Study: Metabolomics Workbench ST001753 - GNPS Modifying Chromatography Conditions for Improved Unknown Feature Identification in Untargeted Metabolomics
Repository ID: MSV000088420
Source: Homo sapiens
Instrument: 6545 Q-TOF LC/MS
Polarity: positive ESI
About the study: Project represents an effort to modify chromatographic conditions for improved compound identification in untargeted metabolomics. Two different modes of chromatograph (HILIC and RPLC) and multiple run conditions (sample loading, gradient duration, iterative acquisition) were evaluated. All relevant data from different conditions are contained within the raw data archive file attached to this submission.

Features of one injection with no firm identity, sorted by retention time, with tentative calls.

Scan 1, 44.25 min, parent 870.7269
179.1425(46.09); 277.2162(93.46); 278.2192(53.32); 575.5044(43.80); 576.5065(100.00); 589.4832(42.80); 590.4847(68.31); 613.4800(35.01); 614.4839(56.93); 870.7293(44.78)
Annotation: Tentative composition C55H97O7+.

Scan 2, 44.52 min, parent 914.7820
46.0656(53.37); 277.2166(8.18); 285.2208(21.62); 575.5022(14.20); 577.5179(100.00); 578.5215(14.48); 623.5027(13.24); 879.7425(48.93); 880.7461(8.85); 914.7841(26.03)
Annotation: Tentative composition C57H104NO7+. (p = 0.65).
Assigned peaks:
- 914.7841: C57H104NO7+ precursor
- 879.7425: C57H99O6+ (loss of H2O + NH3)
- 577.5179: C37H69O4+
- 575.5022: C37H67O4+
- 285.2208: C20H29O+
- 277.2166: C18H29O2+

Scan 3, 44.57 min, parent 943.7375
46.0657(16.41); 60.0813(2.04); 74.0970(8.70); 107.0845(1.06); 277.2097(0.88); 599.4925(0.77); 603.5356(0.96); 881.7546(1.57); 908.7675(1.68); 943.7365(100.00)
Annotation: Low-mass fragments fit 74.0970 C4H12N+, 60.0813 C3H10N+, 46.0657 C2H8N+. Formula: undetermined. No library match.

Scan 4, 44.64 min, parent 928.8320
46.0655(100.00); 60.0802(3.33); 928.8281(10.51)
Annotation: Tentative composition C59H110NO6+. (p = 0.73)

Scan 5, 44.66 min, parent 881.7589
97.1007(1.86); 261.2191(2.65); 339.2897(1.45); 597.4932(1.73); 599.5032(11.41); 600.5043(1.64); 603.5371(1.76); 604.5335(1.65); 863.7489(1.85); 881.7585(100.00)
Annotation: Tentative composition C57H101O6+.
Assigned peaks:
- 881.7585: C57H101O6+ precursor
- 863.7489: C57H99O5+ (loss of H2O)
- 603.5371: C39H71O4+
- 599.5032: C39H67O4+
- 339.2897: C21H39O3+
- 261.2191: C18H29O+
- 97.1007: C7H13+

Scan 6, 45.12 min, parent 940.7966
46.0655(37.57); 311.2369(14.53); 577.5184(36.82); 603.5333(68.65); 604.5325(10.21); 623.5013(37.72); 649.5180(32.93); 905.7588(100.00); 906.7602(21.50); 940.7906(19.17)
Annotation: Tentative composition C59H106NO7+. (p = 0.59).
Assigned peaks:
- 940.7906: C59H106NO7+ precursor
- 905.7588: C59H101O6+ (loss of H2O + NH3)
- 623.5013: C41H67O4+
- 604.5325: C38H70NO4+
- 603.5333: C39H71O4+
- 577.5184: C37H69O4+
- 311.2369: C22H31O+

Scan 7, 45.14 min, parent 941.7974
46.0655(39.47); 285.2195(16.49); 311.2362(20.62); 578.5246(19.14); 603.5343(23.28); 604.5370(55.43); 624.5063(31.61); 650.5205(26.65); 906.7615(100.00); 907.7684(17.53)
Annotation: Losses from the precursor: H2O + NH3 to 906.7615. Low-mass fragments fit 46.0655 C2H8N+. Formula: undetermined. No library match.

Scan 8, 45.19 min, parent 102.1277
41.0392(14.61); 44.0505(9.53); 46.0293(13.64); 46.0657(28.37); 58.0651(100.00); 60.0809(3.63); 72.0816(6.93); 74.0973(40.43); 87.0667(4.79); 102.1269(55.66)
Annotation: [M+H]+ of C6H15N, probably Triethylamine, CCN(CC)CC. (p = 0.79).
Assigned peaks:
- 102.1269: C6H16N+ precursor
- 74.0973: C4H12N+ (loss of C2H4)
- 72.0816: C4H10N+ (loss of C2H6)
- 58.0651: C3H8N+ (loss of C3H8)
- 46.0657: C2H8N+ (loss of C4H8)
- 41.0392: C3H5+ (loss of C3H11N)
Possible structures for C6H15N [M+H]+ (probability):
- Triethylamine, CCN(CC)CC (0.79)
- none of these (0.21)

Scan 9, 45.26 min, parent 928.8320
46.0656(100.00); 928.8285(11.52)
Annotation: Tentative composition C59H110NO6+. Likely class: Glycerolipids. (p = 0.84)

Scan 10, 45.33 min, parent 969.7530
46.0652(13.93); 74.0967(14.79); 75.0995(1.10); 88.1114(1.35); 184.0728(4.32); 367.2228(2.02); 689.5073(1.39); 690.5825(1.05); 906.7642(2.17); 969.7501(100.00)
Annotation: Low-mass fragments fit 88.1114 C5H14N+, 74.0967 C4H12N+, 46.0652 C2H8N+. Formula: undetermined. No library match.

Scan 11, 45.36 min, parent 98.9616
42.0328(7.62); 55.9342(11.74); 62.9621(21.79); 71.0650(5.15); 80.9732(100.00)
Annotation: Likely inorganic or metal-containing ion. (p = 0.80)

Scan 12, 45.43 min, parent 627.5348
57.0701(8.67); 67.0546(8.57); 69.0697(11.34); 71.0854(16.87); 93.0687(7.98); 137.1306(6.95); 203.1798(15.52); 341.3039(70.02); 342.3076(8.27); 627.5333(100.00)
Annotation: Tentative composition C41H71O4+.
Assigned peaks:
- 627.5333: C41H71O4+ precursor
- 341.3039: C21H41O3+
- 203.1798: C15H23+
- 93.0687: C7H9+
- 71.0854: C5H11+
- 69.0697: C5H9+
- 67.0546: C5H7+
- 57.0701: C4H9+

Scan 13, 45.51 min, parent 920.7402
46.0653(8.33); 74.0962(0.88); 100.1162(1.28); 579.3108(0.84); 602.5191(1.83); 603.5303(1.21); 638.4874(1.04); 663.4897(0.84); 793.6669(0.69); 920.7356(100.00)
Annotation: Low-mass fragments fit 74.0962 C4H12N+, 46.0653 C2H8N+. Formula: undetermined. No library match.

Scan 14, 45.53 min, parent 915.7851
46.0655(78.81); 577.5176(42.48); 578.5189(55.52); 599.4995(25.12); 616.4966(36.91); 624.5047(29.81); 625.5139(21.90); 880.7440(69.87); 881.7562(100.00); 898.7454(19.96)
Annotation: Losses from the precursor: H2O + NH3 to 880.7440. Low-mass fragments fit 46.0655 C2H8N+. Formula: undetermined. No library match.

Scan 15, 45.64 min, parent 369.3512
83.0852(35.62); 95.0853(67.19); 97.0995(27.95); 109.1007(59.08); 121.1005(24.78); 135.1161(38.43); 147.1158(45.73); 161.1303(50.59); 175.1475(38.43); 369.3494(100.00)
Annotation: [M+H-2H2O]+ of C27H48O2; a weak lead is 5-beta-cholestan-3-beta,6-beta-diol, CC(C)CCCC(C)C1CCC2C3CC(O)C4CC(O)CCC4(C)C3CCC12C or something close to it. (p = 0.64).
Assigned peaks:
- 369.3494: C27H45+ precursor
- 175.1475: C13H19+
- 147.1158: C11H15+
- 135.1161: C10H15+
- 121.1005: C9H13+
- 109.1007: C8H13+
- 95.0853: C7H11+
- 83.0852: C6H11+
